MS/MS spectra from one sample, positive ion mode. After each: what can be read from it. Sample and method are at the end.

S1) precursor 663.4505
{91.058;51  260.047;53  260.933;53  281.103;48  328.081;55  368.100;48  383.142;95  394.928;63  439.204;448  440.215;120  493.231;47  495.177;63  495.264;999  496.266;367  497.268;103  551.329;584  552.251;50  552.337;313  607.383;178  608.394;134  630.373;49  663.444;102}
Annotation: Likely Tris(2,4-di-tert-butylphenyl)phosphate, CC(C)(C)c1ccc(OP(=O)(Oc2ccc(C(C)(C)C)cc2C(C)(C)C)Oc2ccc(C(C)(C)C)cc2C(C)(C)C)c(C(C)(C)C)c1 (C42H63O4P, [M+H]+). Class: Organic phosphoric acids and derivatives. It comes off at 16.1 min.
Possible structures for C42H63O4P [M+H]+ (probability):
0.82 Tris(2,4-di-tert-butylphenyl)phosphate, CC(C)(C)c1ccc(OP(=O)(Oc2ccc(C(C)(C)C)cc2C(C)(C)C)Oc2ccc(C(C)(C)C)cc2C(C)(C)C)c(C(C)(C)C)c1
0.18 not listed
Annotated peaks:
551.329 C34H48O4P+
495.264 C30H40O4P+
439.204 C26H32O4P+
383.142 C22H24O4P+

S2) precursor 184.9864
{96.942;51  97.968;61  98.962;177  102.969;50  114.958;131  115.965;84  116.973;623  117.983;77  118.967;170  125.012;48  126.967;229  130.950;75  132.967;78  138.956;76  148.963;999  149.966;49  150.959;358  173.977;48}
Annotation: Reads as inorganic or metal-containing ion. It comes off at 16.8 min.

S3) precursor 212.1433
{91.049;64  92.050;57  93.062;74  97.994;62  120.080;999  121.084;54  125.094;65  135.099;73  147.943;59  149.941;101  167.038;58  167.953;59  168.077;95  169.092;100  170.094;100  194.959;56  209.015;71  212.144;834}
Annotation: Ion formula probably C15H18N+. It comes off at 8.1 min.
Possible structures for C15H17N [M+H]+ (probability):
0.19 N-phenyl-4-propan-2-ylaniline, CC(C)c1ccc(Nc2ccccc2)cc1
0.81 not listed
Annotated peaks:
212.144 C15H18N+ (precursor)
120.080 C8H10N+ loss of C7H8
92.050 C6H6N+

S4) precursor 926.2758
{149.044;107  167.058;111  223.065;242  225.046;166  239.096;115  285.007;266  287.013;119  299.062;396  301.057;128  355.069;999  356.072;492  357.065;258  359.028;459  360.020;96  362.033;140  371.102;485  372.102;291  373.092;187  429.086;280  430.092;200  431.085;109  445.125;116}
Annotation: Reads as siloxane background ion. It comes off at 17.0 min.

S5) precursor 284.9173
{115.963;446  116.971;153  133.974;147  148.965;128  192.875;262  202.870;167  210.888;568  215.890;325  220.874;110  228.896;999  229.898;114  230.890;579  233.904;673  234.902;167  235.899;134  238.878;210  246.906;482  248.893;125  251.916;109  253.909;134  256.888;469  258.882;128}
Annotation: Reads as inorganic or metal-containing ion. It comes off at 16.3 min.

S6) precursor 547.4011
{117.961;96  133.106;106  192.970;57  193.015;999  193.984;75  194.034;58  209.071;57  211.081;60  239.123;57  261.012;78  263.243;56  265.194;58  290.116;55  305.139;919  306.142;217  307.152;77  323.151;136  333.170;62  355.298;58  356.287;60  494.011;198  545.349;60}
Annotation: Ion formula C33H55O6+; adduct and structure open. Much of the strong signal is not assigned to this ion. It comes off at 16.8 min.

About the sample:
Acquired on: maXis
This injection: run type: blank
Study: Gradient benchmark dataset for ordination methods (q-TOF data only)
